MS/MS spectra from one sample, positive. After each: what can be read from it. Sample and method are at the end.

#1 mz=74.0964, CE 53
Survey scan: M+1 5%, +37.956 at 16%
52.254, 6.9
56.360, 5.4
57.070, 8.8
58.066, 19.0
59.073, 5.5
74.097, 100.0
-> The ion is C4H12N+. RT = 1903 s.
Annotated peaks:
57.070 C4H9+ (NH3 lost)
58.066 C3H8N+ (CH4 lost)
74.097 precursor
Possible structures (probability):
Tetramethylammonium, C[N+](C)(C)C as [M]+, p=0.30
N,N-Dimethylethylamine, CCN(C)C as [M+H]+, p=0.09
other, p=0.61

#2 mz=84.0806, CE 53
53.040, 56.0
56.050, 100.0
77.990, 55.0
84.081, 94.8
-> Ion C5H10N+, likely [M+H]+ of C5H9N; structure open. The spectrum may be mixed. RT = 1903 s

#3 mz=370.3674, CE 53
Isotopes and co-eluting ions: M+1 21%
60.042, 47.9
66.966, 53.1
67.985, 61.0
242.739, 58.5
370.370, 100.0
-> The ion is C23H48NO2+. A better scan would help confirm this. Much of the strong signal is not assigned to this ion. RT = 1903 s

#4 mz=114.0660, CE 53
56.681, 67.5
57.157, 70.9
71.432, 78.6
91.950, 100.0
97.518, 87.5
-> Best ion formula, uncertain: C4H8N3O+. A better scan would help confirm this. Much of the strong signal is not assigned to this ion. The spectrum may be mixed. RT = 1903 s

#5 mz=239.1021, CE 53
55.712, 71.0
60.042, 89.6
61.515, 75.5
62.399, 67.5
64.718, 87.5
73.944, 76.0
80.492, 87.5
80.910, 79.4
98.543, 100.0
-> Best ion formula, uncertain: C11H15N2O4+. A better scan would help confirm this. Much of the strong signal is not assigned to this ion. RT = 1904 s

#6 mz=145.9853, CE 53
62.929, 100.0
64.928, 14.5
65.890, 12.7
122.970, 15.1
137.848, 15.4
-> Reads as inorganic or metal-containing ion. RT = 1904 s

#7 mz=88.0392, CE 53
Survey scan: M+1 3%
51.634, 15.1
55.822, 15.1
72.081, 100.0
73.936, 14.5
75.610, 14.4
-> Best ion formula, uncertain: C3H6NO2+. A better scan would help confirm this. Much of the strong signal is not assigned to this ion. RT = 1906 s

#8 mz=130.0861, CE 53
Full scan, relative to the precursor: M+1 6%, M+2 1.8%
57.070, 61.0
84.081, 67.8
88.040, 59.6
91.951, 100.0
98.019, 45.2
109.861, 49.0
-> The ion is C6H12NO2+. RT = 1906 s

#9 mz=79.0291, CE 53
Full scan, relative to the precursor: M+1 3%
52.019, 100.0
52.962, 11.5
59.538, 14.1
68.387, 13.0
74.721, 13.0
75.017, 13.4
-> Ion C4H3N2+, likely [M+H]+ of C4H2N2; structure open. RT = 1906 s.
Annotated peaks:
52.019 C3H2N+ (HCN lost)
Possible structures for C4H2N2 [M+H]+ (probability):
fumaronitrile, N#CC=CC#N, p=0.15
other, p=0.85

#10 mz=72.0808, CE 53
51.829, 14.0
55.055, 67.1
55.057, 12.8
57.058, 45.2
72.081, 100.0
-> Ion C4H10N+, likely [M+H]+ of C4H9N; structure open. RT = 1907 s.
Annotated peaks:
55.055 C4H7+ (NH3 lost)
72.081 precursor

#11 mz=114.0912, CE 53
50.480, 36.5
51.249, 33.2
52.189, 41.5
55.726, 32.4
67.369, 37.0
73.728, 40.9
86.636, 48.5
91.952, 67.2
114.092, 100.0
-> Best ion formula, uncertain: C6H12NO+. A better scan would help confirm this. Much of the strong signal is not assigned to this ion. The spectrum may be mixed. RT = 1907 s

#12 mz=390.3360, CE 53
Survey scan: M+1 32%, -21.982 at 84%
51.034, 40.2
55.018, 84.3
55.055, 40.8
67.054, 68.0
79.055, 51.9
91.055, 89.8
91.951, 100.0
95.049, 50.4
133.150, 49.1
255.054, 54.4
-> Best ion formula, uncertain: C25H44NO2+. RT = 1907 s.
Annotated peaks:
55.018 C3H3O+
55.055 C4H7+
67.054 C5H7+
79.055 C6H7+
91.055 C7H7+
95.049 C6H7O+

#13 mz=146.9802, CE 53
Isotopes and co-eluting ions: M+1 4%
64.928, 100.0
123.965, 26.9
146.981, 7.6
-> Reads as inorganic or metal-containing ion. RT = 1910 s

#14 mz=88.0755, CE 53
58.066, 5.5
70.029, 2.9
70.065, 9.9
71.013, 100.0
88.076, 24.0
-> The ion is C4H10NO+. Much of the strong signal is not assigned to this ion. The spectrum may be mixed. RT = 1910 s

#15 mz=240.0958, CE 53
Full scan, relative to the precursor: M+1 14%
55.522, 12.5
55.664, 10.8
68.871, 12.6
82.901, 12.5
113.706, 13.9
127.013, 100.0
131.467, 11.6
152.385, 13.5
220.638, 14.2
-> The ion is C13H17ClNO+. The selected precursor is its M+2 isotope peak. RT = 1910 s

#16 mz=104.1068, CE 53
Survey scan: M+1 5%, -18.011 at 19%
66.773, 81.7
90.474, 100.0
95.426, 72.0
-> The ion is C5H14NO+. A better scan would help confirm this. Much of the strong signal is not assigned to this ion. RT = 1910 s

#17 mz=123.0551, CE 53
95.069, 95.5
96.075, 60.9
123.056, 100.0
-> The ion is C6H7N2O+. A better scan would help confirm this. The spectrum may be mixed. RT = 1914 s

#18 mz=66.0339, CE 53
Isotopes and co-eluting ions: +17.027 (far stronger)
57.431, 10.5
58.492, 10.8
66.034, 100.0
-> Best ion formula, uncertain: C4H4N+. This ion alone may not settle the call. RT = 1914 s

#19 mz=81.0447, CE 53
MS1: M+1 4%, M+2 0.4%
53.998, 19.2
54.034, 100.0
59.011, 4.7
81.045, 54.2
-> Ion C4H5N2+, likely [M+H]+ of C4H4N2; structure open. RT = 1920 s.
Annotated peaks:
54.034 C3H4N+ (HCN lost)
81.045 precursor
Possible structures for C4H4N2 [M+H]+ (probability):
Pyridazine, c1ccnnc1, p=0.15
Pyrimidine, c1cncnc1, p=0.15
cyclobut-3-ene-1,2-diimine, N=c1ccc1=N, p=0.06
Pyrazine, c1cnccn1, p=0.06
other, p=0.58

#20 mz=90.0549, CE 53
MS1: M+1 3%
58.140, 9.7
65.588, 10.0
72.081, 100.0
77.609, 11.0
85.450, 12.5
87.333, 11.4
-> The ion is C3H8NO2+. A better scan would help confirm this. Much of the strong signal is not assigned to this ion. RT = 1927 s

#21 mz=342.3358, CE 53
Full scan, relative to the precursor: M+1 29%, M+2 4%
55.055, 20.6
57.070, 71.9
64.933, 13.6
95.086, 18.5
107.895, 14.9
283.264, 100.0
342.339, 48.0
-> Tentatively hexadecanoylcholine, CCCCCCCCCCCCCCCC(=O)OCC[N+](C)(C)C or a related isomer (C21H44NO2, [M]+). Class: Organonitrogen compounds. RT = 1928 s.
Annotated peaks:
55.055 C4H7+
57.070 C4H9+
95.086 C7H11+
283.264 C18H35O2+ (C3H9N lost)
342.339 precursor
Possible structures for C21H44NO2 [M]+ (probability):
hexadecanoylcholine, CCCCCCCCCCCCCCCC(=O)OCC[N+](C)(C)C, p=0.39
other, p=0.61

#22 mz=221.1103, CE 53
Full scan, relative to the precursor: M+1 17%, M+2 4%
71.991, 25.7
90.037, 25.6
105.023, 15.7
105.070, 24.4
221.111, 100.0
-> Likely Xylazine, Cc1cccc(C)c1NC1=NCCCS1 (C12H16N2S, [M+H]+). Class: Benzene and substituted derivatives. RT = 1931 s.
Annotated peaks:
71.991 C2H2NS+
90.037 C3H8NS+
105.070 C8H9+ (*c1c(C)cccc1C)
221.111 precursor
Possible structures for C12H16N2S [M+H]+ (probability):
Xylazine, Cc1cccc(C)c1NC1=NCCCS1, p=0.71
N-(2,3-dimethylphenyl)-5,6-dihydro-4H-1,3-thiazin-2-amine, Cc1cccc(NC2=NCCCS2)c1C, p=0.05
other, p=0.24

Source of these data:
Organism: Rattus norvegicus
Mass spectrometer: Thermo Q Exactive Orbitrap
Sample metadata: health: chronic social isolation (depression model); time: 3 weeks treatment; treatment: vehicle (saline); material: serum; chromatography: HILIC; SeQuant ZIC-HILIC (150 x 2.1mm,5um); group: Chronic social isolation
Title: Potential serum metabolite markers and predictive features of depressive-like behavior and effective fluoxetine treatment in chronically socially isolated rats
